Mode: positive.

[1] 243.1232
93.069[6](C7H9+) 95.083[14] 97.104[6] 99.005[15] 106.076[5] 107.081[5] 109.011[7] 109.028[10](C6H5O2+) 113.092[6] 115.040[6] 119.082[6] 121.065[6](C8H9O+) 125.024[6] 133.061[6] 133.100[22](C10H13+) 134.104[9] 135.079[7](C9H11O+) 139.076[11](C8H11O2+) 143.106[9](C8H15O2+) 151.113[8] 155.105[14] 161.094[16](C11H13O+ (CH6O4 lost)) 171.077[9] 175.030[6] 179.107[33](C11H15O2+ (CH2O2 + H2O lost)) 189.092[21] 190.092[7] 197.116[25](C11H17O3+ (CH2O2 lost)) 207.103[20] 208.108[9] 209.133[7] 209.152[6] 222.082[6] 225.112[100](C12H17O4+ (H2O lost)) 226.115[15] 243.123[59](C12H19O5+ (precursor))
Annotation: Tentatively the lipid FA 12:3;O3 (C12H18O5, [M+H]+). It comes off at 3.6 min.

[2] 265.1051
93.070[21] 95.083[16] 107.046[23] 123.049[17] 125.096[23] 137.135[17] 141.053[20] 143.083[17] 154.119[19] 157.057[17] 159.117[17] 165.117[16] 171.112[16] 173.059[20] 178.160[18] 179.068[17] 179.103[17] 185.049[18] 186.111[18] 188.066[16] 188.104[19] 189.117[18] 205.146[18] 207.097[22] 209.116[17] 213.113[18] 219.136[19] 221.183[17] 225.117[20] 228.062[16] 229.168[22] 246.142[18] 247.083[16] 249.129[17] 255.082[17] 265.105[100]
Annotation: Tentative composition C12H18NaO5+. It comes off at 3.6 min.

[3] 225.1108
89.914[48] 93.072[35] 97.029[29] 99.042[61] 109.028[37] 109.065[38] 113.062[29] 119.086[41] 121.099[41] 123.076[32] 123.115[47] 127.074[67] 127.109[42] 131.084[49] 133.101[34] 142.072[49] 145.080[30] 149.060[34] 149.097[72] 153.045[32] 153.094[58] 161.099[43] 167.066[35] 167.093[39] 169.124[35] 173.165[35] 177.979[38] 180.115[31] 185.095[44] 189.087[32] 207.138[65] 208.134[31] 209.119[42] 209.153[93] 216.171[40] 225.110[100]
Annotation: Tentative composition C12H17O4+. A better scan would help confirm this. Some main peaks are unassigned, so the spectrum may be mixed. It comes off at 3.6 min.

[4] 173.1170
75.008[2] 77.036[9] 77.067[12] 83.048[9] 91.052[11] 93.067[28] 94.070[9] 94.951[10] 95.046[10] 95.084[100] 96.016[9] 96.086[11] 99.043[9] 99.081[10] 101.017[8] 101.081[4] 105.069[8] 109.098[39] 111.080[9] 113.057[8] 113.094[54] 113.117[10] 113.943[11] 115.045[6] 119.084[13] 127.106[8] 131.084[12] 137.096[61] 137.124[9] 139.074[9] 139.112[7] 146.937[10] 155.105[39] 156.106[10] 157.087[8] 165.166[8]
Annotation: Tentative composition C9H17O3+. This ion alone may not settle the call. Some main peaks are unassigned, so the spectrum may be mixed. It comes off at 3.6 min.

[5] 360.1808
93.036[6] 95.085[9](C7H11+) 99.043[9](C5H7O2+) 101.061[5] 105.031[23] 106.033[6] 107.081[5] 111.079[7](C7H11O+) 125.095[5](C8H13O+) 138.052[5] 143.106[8](C8H15O2+) 147.077[6] 149.060[8] 149.095[8](C10H13O+) 163.034[6] 163.075[100](C10H11O2+) 164.080[10] 165.089[5] 169.090[8] 178.104[6] 179.142[5](C12H19O+) 183.100[8] 225.120[7] 243.147[5] 249.188[6] 250.172[5] 295.189[7] 307.155[5] 307.185[6] 309.205[9] 323.181[9] 323.223[9] 325.206[12] 325.231[5] 343.150[8] 344.256[6]
Annotation: Tentative composition C20H26NO5+. It comes off at 3.6 min.

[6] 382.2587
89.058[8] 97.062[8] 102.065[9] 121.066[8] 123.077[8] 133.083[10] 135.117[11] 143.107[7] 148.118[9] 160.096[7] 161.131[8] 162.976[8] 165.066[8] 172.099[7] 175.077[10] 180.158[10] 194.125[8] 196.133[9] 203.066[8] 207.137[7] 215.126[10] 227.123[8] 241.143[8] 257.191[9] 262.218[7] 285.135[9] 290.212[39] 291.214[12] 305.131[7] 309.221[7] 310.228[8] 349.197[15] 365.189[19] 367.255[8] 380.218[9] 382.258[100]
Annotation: Tentative composition C21H36NO5+. It comes off at 3.7 min.

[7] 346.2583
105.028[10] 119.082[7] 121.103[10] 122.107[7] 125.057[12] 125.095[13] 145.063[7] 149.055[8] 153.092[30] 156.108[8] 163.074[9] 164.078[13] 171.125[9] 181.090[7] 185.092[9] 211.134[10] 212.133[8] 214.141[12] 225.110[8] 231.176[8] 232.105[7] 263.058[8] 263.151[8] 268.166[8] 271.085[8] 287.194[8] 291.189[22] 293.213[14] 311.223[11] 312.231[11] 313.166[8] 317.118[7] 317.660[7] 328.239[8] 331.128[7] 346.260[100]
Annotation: Tentative composition C18H36NO5+. A better scan would help confirm this. It comes off at 3.7 min.

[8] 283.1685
84.045[3] 85.099[4] 101.059[4](C5H9O2+) 102.061[3] 107.048[100](C7H7O+) 108.049[12] 121.063[4] 127.073[4] 131.093[3] 133.067[6] 146.097[3] 149.059[5](C9H9O2+) 163.111[3] 164.120[4] 167.116[3] 181.021[3] 189.127[15](C13H17O+ (C6H6O lost)) 190.131[4] 202.056[3] 209.095[3] 209.114[3] 211.104[3] 219.212[3] 240.119[3] 244.989[3] 245.194[3] 247.137[3] 249.152[3] 264.218[3] 264.239[3] 265.141[6] 265.174[3] 265.203[3] 266.931[3] 267.155[3] 283.169[30](C19H23O2+ (precursor))
Annotation: Tentative composition C19H23O2+. A better scan would help confirm this. It comes off at 3.7 min.

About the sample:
Organism: Homo sapiens
Instrument: maXis
Preparation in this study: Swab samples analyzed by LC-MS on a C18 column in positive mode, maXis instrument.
Method: C18 column, positive mode, maXis
Material: skin swab, chest
Title: Surferbiome London
Tags: surferbiome, american gut
